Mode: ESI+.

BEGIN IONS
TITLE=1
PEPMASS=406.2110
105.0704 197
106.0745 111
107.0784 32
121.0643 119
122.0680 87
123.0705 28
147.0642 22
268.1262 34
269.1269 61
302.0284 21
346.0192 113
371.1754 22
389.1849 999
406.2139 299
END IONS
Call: Mass differences fit NH3 to 389.1849. By mass alone: 105.0704 C8H9+. Tentative formulas, best first: C22H29N3NaO3+, score 0.13. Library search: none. RT 32 s.

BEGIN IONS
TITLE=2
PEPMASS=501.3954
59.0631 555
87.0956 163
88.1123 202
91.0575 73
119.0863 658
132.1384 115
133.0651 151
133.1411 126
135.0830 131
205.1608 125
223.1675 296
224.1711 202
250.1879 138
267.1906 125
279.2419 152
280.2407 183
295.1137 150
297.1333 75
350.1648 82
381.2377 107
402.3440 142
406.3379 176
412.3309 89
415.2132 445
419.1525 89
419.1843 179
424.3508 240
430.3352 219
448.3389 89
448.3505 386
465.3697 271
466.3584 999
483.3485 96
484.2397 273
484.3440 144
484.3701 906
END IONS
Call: Mass differences fit NH3 to 484.3701, H2O + NH3 to 466.3584. By mass alone: 132.1384 C7H18NO+, 119.0863 C9H11+, 88.1123 C5H14N+. No formula scored well. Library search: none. RT 48 s.

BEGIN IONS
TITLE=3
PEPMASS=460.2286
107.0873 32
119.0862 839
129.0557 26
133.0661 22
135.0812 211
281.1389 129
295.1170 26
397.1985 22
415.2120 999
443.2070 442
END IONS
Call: By mass alone: 135.0812 C9H11O+, 119.0862 C9H11+. Tentative formulas, best first: C18H39NO10P+, score 0.23. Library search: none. RT 41 s.

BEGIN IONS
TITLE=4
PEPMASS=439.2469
111.0454 74
119.0858 999 C9H11+
129.0500 43
133.0651 161 C9H9O+
151.0736 40
239.1482 21
240.1424 31
261.1123 646 C15H17O4+ loss of C12H18O
263.1270 37
277.1091 39
305.1274 23
305.1757 72 C18H25O4+ loss of C9H10O
316.9001 28
319.1490 34
337.2020 25
338.2049 47
361.3024 30
368.3015 71
375.3302 23
386.3217 32
403.3163 67
404.3089 31
421.2298 53
421.3307 47
422.3529 38
439.2483 716 C27H35O5+ (precursor)
END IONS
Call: Best ion formula, uncertain: C27H35O5+. (p = 0.57). RT 58 s.

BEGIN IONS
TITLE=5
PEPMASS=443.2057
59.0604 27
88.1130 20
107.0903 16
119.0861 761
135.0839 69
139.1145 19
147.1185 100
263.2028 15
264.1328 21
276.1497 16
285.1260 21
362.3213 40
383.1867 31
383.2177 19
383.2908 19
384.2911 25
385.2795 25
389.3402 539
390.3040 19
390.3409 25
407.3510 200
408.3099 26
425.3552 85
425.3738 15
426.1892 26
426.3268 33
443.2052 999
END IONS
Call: Best ion formula, uncertain: C25H31O7+. This ion alone may not settle the call. RT 45 s.

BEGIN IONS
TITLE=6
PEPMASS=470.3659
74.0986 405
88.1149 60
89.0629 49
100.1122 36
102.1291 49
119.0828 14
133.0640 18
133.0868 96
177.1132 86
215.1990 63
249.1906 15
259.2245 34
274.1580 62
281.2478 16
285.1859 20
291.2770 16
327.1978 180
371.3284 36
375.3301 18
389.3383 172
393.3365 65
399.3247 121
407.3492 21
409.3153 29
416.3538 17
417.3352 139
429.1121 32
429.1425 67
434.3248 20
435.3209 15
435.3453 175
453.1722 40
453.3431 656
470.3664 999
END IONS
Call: Best ion formula, uncertain: C23H52NO8+. The call may need more than this one scan. RT 54 s.

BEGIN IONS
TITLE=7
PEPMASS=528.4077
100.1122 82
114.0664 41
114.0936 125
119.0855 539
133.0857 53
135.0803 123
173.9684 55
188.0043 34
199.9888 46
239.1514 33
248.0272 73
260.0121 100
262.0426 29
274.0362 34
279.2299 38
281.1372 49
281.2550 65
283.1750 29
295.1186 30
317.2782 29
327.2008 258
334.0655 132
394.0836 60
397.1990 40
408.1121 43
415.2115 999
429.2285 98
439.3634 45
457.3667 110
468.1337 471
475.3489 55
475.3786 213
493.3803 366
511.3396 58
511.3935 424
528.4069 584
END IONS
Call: By mass alone: 119.0855 C9H11+, 100.1122 C6H14N+. No formula scored well. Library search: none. RT 43 s.

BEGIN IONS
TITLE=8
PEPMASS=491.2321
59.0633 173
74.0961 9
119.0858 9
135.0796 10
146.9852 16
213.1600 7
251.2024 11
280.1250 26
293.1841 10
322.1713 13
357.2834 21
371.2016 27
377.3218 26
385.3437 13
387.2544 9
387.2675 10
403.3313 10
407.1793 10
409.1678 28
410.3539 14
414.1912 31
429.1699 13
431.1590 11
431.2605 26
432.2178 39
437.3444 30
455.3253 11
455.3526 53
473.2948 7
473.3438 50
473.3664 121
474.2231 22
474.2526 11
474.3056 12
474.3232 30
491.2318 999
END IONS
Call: By mass alone: 119.0858 C9H11+, 74.0961 C4H12N+. No formula scored well. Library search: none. RT 56 s.

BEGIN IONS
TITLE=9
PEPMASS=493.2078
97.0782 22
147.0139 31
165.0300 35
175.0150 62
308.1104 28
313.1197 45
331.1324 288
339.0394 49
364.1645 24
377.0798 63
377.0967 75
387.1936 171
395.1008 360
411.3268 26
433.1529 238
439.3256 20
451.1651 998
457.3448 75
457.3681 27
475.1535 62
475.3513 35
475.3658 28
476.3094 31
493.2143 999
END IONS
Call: Tentative formulas, best first: C26H29N4O6+, score 0.27. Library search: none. RT 48 s.

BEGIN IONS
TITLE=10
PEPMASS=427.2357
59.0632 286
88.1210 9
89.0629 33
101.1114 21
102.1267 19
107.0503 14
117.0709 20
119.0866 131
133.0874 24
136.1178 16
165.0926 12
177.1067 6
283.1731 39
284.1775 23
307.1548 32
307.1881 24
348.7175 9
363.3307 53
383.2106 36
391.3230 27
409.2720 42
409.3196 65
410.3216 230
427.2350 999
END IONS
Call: By mass alone: 119.0866 C9H11+, 117.0709 C9H9+, 107.0503 C7H7O+. No formula scored well. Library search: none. RT 53 s.

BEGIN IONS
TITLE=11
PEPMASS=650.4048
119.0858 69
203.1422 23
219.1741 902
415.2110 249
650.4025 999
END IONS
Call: By mass alone: 119.0858 C9H11+. Tentative formulas, best first: C39H56NO7+, score 0.29. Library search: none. RT 33 s.

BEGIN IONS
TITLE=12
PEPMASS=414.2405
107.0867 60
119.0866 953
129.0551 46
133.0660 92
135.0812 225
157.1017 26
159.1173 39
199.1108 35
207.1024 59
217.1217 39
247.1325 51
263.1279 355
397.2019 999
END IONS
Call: By mass alone: 135.0812 C9H11O+, 119.0866 C9H11+, 107.0867 C8H11+. No formula scored well. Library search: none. RT 52 s.

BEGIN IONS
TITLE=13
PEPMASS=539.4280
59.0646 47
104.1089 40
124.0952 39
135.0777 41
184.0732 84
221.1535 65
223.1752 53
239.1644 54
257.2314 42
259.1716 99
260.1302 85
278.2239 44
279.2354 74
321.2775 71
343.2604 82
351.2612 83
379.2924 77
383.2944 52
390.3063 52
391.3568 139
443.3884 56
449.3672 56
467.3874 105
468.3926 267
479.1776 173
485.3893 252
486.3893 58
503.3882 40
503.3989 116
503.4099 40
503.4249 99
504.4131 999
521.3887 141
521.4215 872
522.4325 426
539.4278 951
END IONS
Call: Best ion formula, uncertain: C32H59O6+. A better scan would help confirm this. RT 74 s.

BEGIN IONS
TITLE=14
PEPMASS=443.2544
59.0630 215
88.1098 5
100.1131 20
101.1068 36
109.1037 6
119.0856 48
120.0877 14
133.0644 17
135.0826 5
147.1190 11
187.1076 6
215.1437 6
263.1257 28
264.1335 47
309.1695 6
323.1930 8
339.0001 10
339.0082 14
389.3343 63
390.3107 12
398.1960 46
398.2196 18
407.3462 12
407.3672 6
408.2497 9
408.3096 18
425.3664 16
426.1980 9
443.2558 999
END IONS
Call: Mass differences fit C2H7N to 398.1960. By mass alone: 119.0856 C9H11+, 101.1068 C5H13N2+, 100.1131 C6H14N+. No formula scored well. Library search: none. RT 59 s.

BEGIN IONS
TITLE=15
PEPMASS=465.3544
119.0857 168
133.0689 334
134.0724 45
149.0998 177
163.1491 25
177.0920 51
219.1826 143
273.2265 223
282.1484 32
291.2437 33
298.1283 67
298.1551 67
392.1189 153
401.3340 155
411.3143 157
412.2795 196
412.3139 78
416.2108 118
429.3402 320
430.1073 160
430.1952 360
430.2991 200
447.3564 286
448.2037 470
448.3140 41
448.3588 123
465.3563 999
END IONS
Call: By mass alone: 163.1491 C12H19+, 119.0857 C9H11+. No formula scored well. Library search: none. RT 33 s.

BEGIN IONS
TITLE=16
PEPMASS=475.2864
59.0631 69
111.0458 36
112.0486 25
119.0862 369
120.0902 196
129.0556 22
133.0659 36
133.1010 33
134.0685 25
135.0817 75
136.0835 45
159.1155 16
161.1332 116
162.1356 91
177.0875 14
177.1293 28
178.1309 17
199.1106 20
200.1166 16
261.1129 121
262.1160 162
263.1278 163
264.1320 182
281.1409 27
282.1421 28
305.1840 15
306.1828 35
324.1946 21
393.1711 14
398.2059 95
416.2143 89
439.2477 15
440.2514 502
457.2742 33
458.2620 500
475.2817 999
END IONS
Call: Mass differences fit NH3 to 458.2620, H2O + NH3 to 440.2514, C3H9N to 416.2143. By mass alone: 161.1332 C12H17+, 135.0817 C9H11O+, 133.1010 C10H13+, 119.0862 C9H11+. Tentative formulas, best first: C23H40N4NaO5+, score 0.19. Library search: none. RT 54 s.

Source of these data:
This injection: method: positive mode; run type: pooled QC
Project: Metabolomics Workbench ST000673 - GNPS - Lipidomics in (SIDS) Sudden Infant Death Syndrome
